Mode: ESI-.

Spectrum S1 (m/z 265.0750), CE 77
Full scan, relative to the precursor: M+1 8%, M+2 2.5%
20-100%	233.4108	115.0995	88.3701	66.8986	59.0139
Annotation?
Best ion formula, uncertain: C10H17O6S-. This scan alone may not settle the call. Some main peaks are unassigned, so the spectrum may be mixed. tR 879 s.

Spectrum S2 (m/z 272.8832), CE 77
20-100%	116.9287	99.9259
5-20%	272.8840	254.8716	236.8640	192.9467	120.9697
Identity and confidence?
Reads as inorganic or metal-containing ion. This scan alone may not settle the call. (p = 0.78). tR 877 s.

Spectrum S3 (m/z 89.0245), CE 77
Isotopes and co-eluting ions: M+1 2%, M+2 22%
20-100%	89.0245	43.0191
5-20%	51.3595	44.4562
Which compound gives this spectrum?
Composition C3H5O3-; not identified further. This scan alone may not settle the call. (p = 0.98). tR 880 s.
Peaks: 43.0191: C2H3O- (loss of CH2O2) | 89.0245: C3H5O3- (precursor)

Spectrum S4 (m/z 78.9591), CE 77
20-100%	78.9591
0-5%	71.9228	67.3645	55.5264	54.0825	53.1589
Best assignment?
Best ion formula, uncertain: CClO2-. This ion alone may not settle the call. tR 878 s.

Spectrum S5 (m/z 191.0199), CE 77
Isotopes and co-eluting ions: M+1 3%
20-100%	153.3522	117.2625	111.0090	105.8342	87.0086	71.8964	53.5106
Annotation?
Tentatively Citric acid, O=C(O)CC(O)(CC(=O)O)C(=O)O or a related isomer (C6H8O7, [M-H]-). Some main peaks are unassigned, so the spectrum may be mixed. tR 875 s.

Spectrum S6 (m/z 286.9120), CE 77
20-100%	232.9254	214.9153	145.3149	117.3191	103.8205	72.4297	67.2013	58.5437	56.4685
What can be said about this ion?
Reads as inorganic or metal-containing ion. This scan alone may not settle the call. (p = 0.78). tR 878 s.

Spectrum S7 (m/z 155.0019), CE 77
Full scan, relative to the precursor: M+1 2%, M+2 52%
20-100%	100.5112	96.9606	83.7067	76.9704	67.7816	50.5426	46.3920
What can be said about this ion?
Best ion formula, uncertain: C3H7O5S-. tR 876 s.

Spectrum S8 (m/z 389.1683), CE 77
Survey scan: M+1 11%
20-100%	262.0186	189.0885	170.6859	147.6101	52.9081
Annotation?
Tentatively alanyl-gamma-glutamyl-meso-diaminopimelic acid, CC(N)C(=O)NC(CCC(=O)NC(CCCC(N)C(=O)O)C(=O)O)C(=O)O or a related isomer (C15H26N4O8, [M-H]-). This scan alone may not settle the call. (p = 0.50). tR 875 s.
Peaks: 189.0885: C7H13N2O4- | 262.0186: C6H6N4O8-•
Possible structures for C15H26N4O8 [M-H]- (probability): 0.50 alanyl-gamma-glutamyl-meso-diaminopimelic acid, CC(N)C(=O)NC(CCC(=O)NC(CCCC(N)C(=O)O)C(=O)O)C(=O)O | 0.50 not listed

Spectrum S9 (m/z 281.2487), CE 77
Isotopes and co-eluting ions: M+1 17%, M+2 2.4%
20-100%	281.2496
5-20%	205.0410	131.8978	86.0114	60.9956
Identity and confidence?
Composition C18H33O2-; not identified further. tR 873 s.

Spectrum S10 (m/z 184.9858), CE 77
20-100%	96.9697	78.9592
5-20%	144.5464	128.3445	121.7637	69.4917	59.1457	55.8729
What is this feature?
[M-H]- of C3H7O7P; best candidate, uncertain: 3-phosphoglyceric acid, O=C(O)C(O)COP(=O)(O)O. (p = 0.59). tR 874 s.
Peaks: 78.9592: O3P- | 96.9697: H2O4P- (loss of C3H4O3)
Possible structures for C3H7O7P [M-H]- (probability): 0.59 3-phosphoglyceric acid, O=C(O)C(O)COP(=O)(O)O | 0.22 2-phosphoglyceric acid, O=C(O)C(CO)OP(=O)(O)O | 0.03 phosphono 2,3-dihydroxypropanoate, O=C(OP(=O)(O)O)C(O)CO | 0.16 not listed

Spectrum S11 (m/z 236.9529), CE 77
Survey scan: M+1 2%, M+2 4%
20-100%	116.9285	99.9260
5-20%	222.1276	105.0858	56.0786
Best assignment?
Reads as inorganic or metal-containing ion. This scan alone may not settle the call. (p = 0.78). tR 876 s.

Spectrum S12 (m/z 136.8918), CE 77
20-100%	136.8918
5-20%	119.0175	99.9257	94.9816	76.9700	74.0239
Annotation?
Reads as inorganic or metal-containing ion. This scan alone may not settle the call. (p = 0.78) The spectrum may be mixed. tR 876 s.

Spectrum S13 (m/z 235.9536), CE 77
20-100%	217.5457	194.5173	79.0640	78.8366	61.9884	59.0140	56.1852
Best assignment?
Reads as inorganic or metal-containing ion. This scan alone may not settle the call. (p = 0.78). tR 878 s.

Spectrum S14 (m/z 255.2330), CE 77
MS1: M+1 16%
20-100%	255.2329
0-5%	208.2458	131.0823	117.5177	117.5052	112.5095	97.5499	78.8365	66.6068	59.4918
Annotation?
Composition C16H31O2-; not identified further. This scan alone may not settle the call. tR 873 s.

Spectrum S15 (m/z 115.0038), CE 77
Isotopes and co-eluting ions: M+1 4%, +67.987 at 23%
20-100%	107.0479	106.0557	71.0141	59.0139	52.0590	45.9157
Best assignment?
C4H3O4-; most likely C4H4O4 as [M-H]-. No structure assigned. (p = 0.71). tR 873 s.
Peaks: 59.0139: C2H3O2- (loss of C2O2) | 71.0141: C3H3O2- (loss of CO2)
Possible structures for C4H4O4 [M-H]- (probability): 0.20 Fumaric acid, O=C(O)C=CC(=O)O | 0.20 2-methyl-3-oxooxirane-2-carboxylic acid, CC1(C(=O)O)OC1=O | 0.03 4-oxooxetane-2-carboxylic acid, O=C1CC(C(=O)O)O1 (in silico) | 0.57 not listed

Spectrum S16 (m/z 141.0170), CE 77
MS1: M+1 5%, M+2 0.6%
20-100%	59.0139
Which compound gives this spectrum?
Best ion formula, uncertain: C4H6NaO4-. This ion alone may not settle the call. (p = 0.89). tR 878 s.
Peaks: 59.0139: C2H3O2- (loss of C2H3NaO2)

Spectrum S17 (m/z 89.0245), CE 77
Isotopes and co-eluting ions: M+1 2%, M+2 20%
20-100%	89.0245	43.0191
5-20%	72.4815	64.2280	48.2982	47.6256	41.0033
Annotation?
Composition C3H5O3-; not identified further. (p = 1.00). tR 876 s.
Peaks: 41.0033: C2HO- (loss of CH4O2) | 43.0191: C2H3O- (loss of CH2O2) | 89.0245: C3H5O3- (precursor)

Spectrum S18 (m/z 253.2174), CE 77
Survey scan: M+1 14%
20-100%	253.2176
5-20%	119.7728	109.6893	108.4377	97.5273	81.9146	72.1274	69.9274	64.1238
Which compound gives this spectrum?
Best ion formula, uncertain: C16H29O2-. This scan alone may not settle the call. tR 878 s.

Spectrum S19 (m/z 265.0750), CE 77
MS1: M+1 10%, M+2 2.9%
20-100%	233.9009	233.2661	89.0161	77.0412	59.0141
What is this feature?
Best ion formula, uncertain: C10H17O6S-. This scan alone may not settle the call. tR 875 s.

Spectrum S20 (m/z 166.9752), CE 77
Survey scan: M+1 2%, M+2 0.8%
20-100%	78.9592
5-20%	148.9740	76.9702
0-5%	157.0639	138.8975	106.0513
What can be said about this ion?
C3H4O6P-; most likely C3H5O6P as [M-H]-. No structure assigned. (p = 0.89). tR 878 s.
Peaks: 78.9592: O3P- (loss of C3H4O3)
Possible structures for C3H5O6P [M-H]- (probability): 0.21 Phosphoenolpyruvate, C=C(OP(=O)(O)O)C(=O)O | 0.05 phosphono prop-2-eneperoxoate, C=CC(=O)OOP(=O)(O)O | 0.05 phosphono 2-oxopropanoate, CC(=O)C(=O)OP(=O)(O)O | 0.69 not listed

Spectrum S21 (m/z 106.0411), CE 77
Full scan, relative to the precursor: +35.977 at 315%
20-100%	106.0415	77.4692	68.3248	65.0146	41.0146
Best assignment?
C5H4N3-; most likely C5H5N3 as [M-H]-. No structure assigned. (p = 0.88). tR 877 s.
Peaks: 65.0146: C3HN2- (loss of C2H3N) | 106.0415: C5H4N3- (precursor)
Possible structures for C5H5N3 [M-H]- (probability): 0.10 5-ethynyl-1H-imidazol-2-amine, C#Cc1cnc(N)[nH]1 | 0.04 CC(CC#N)=NC#N (in silico) | 0.86 not listed

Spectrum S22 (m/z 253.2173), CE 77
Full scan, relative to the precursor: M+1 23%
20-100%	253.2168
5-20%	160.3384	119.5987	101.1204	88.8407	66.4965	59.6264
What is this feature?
Best ion formula, uncertain: C16H29O2-. This scan alone may not settle the call. tR 875 s.

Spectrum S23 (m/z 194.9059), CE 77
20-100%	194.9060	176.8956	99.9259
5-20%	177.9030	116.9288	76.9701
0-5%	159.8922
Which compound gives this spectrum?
Reads as inorganic or metal-containing ion. (p = 0.80). tR 876 s.

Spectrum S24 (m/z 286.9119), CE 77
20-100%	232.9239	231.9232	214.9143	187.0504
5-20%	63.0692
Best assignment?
Reads as inorganic or metal-containing ion. (p = 0.65). tR 875 s.

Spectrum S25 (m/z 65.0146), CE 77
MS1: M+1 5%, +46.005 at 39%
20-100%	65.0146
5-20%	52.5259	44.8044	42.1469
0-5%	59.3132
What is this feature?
Best ion formula, uncertain: C3HN2-. This scan alone may not settle the call. tR 880 s.

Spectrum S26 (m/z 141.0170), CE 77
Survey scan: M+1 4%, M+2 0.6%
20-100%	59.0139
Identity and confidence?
Best ion formula, uncertain: C4H6NaO4-. This ion alone may not settle the call. (p = 0.81). tR 875 s.
Peaks: 59.0139: C2H3O2- (loss of C2H3NaO2)

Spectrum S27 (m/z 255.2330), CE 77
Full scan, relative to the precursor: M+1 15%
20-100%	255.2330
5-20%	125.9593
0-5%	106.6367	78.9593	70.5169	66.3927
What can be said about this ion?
Best ion formula, uncertain: C16H31O2-. This scan alone may not settle the call. tR 876 s.

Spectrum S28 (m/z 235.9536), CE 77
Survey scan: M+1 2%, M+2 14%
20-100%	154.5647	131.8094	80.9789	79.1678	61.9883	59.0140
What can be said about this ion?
Reads as inorganic or metal-containing ion. This scan alone may not settle the call. (p = 0.78). tR 875 s.

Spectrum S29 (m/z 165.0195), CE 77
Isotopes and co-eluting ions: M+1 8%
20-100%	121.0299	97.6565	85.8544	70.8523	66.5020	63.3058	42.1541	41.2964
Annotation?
Composition C8H5O4-; not identified further. This scan alone may not settle the call. Some main peaks are unassigned, so the spectrum may be mixed. tR 873 s.

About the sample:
Organism: Escherichia coli
Acquired on: Thermo Orbitrap Exploris 240
Strain: clinical isolate
Time: 2 h
Material: bacterial cell pellet
Dose: 4x MIC
Data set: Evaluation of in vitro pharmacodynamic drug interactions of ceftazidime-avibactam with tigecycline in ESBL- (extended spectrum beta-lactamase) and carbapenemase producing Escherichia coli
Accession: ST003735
